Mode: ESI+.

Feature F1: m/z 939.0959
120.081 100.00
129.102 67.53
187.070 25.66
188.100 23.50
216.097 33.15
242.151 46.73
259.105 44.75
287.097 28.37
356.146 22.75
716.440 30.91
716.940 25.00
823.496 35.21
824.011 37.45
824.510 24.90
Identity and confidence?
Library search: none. No confident formula. Fragments with one fitting formula: 120.081 C8H10N+. Commonly read as 120.081 (phenylalanine immonium), though other structures fit. tR 413 s.

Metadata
Source: Homo sapiens
MS platform: maXis
Preparation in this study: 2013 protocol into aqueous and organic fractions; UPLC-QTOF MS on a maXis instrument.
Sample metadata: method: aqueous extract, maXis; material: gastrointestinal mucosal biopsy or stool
Data set: Human dataset
